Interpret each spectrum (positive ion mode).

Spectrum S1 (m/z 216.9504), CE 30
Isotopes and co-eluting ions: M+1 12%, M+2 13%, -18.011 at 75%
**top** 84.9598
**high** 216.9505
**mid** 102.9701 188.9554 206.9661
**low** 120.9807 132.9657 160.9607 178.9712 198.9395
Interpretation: Reads as inorganic or metal-containing ion. Confidence 0.80. Retention 0.7 min.

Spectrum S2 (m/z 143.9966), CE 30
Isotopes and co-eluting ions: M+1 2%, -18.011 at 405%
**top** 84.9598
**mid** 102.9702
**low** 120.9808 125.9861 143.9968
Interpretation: Probably not a sample metabolite as such: calcium adduct ion, CaC4H5N2Na+. Confidence 0.80. Retention 0.7 min.

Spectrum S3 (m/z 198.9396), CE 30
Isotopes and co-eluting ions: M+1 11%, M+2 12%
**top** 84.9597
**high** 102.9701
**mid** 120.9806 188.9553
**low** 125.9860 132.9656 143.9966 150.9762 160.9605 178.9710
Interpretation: Reads as inorganic or metal-containing ion. Confidence 0.80. Retention 0.7 min.

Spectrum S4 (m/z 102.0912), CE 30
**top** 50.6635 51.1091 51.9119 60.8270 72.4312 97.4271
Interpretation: Tentative composition C5H12NO+. Another ion of the same compound would help confirm this. Some main peaks are unassigned, so the spectrum may be mixed. The spectrum may be mixed. Retention 0.4 min.

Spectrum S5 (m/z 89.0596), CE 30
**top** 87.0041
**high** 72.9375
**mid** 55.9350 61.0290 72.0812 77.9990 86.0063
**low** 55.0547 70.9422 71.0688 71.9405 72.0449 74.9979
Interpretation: C4H9O2+; most likely C4H8O2 as [M+H]+. No structure assigned. Some main peaks are unassigned, so the spectrum may be mixed. The spectrum may be mixed. Retention 0.2 min.

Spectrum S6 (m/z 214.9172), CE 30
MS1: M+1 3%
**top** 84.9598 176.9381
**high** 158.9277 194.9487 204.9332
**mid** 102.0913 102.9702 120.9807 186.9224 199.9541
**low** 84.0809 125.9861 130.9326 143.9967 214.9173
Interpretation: Reads as inorganic or metal-containing ion. Confidence 0.80. Retention 0.7 min.

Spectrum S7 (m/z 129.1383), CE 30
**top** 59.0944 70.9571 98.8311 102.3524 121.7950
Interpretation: Tentative composition C7H17N2+. A better scan would help confirm this. Some main peaks are unassigned, so the spectrum may be mixed. The spectrum may be mixed. Retention 0.6 min.

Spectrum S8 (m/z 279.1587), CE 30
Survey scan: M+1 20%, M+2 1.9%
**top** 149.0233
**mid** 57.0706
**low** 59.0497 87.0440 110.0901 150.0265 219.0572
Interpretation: C16H23O4+; most likely C16H22O4 as [M+H]+. No structure assigned. Likely class: Benzene and substituted derivatives. Confidence 0.99. Retention 0.4 min.
Peak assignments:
57.0706 C4H9+
149.0233 C8H5O3+ (C8H18O lost)
Structure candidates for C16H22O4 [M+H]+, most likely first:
Dibutyl phthalate, CCCCOC(=O)c1ccccc1C(=O)OCCCC, p=0.30
Diisobutyl phthalate, CC(C)COC(=O)c1ccccc1C(=O)OCC(C)C, p=0.11
other, p=0.59

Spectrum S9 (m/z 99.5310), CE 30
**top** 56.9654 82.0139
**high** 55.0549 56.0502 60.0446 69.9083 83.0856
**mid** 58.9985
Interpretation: No confident formula. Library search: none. The spectrum may be mixed. Retention 0.7 min.

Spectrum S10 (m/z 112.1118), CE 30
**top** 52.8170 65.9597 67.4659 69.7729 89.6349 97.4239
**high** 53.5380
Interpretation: Tentative composition C7H14N+. Possibly formed in the source. Some main peaks are unassigned, so the spectrum may be mixed. The spectrum may be mixed. Retention 0.6 min.

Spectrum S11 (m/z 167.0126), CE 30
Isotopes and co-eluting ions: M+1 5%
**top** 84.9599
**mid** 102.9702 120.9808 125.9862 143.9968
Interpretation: Reads as inorganic or metal-containing ion. Confidence 0.80. Retention 0.7 min.

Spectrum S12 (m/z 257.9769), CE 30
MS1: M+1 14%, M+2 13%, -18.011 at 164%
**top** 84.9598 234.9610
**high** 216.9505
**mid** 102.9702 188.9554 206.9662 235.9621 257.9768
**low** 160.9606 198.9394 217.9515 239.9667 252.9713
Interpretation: Reads as inorganic or metal-containing ion. Confidence 0.80. Retention 0.7 min.

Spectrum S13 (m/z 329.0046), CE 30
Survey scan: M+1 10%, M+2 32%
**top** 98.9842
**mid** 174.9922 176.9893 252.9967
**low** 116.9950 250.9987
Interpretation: Tentative composition C9H19Cl3O4P+. The selected precursor is its M+2 isotope peak. Confidence 0.78. Retention 0.4 min.

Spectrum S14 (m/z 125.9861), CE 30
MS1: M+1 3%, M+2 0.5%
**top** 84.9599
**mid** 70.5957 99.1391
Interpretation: Probably not a sample metabolite as such: calcium adduct ion, CaC3H4NO2+. A better scan would help confirm this. Confidence 0.88. Retention 0.6 min.

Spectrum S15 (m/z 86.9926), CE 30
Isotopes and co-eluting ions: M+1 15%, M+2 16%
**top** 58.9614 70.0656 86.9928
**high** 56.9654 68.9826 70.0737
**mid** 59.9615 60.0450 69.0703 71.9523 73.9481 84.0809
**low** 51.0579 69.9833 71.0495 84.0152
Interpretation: Losses from the precursor: H2O to 68.9826, C2H4 to 58.9614. No confident formula. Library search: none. Retention 0.7 min.

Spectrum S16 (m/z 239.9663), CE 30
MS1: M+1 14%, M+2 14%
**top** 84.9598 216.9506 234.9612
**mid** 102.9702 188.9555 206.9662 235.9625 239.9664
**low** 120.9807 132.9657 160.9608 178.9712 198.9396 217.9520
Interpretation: Reads as inorganic or metal-containing ion. Confidence 0.80. Retention 0.7 min.

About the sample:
Mass spectrometer: Thermo Scientific Q Exactive Plus
